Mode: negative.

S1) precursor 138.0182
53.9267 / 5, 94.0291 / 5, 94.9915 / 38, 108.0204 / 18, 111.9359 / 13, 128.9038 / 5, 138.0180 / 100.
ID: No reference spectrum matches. No confident formula. Mass differences fit CO2 to 94.0291. Low-mass fragments fit 108.0204 C4H2N3O-. Retention time: 22.0 min. Energy setting: 35.

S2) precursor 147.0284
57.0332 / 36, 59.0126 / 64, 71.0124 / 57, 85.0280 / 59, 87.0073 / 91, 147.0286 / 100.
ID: Ion formula C5H7O5-; adduct and structure open. The spectrum may be mixed. Retention time: 3.2 min. Energy setting: 35.

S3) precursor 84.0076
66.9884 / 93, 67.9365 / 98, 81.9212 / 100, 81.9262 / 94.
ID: Likely inorganic or metal-containing ion. Retention time: 0.4 min. Energy setting: 35.

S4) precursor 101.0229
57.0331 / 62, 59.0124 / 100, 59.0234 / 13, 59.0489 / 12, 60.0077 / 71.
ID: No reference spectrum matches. No confident formula. Mass differences fit C2H2O to 59.0124, CO2 to 57.0331. The spectrum may be mixed. Retention time: 6.6 min. Energy setting: 35.

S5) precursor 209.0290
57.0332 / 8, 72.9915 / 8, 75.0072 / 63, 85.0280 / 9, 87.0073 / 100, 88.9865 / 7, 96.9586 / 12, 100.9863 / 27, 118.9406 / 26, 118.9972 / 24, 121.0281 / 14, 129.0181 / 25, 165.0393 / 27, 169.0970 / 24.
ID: Ion C6H9O8-, likely [M-H]- of C6H10O8; structure open. Much of the strong signal is not assigned to this ion. Retention time: 10.6 min. Energy setting: 35.

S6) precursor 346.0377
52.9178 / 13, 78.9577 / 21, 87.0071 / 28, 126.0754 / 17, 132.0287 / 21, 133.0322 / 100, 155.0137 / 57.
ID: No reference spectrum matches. No confident formula. The spectrum may be mixed. Retention time: 8.3 min. Energy setting: 35.

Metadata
Source: Mus musculus
Instrument: Thermo Q Exactive Orbitrap
Treatment: 13C-glucose infusion of dam for 3 hours
Material: fetal heart
Health: diabetic pregnancy (hyperglycemic)
Genotype: Akita diabetic dam
Time: embryonic day 12
Run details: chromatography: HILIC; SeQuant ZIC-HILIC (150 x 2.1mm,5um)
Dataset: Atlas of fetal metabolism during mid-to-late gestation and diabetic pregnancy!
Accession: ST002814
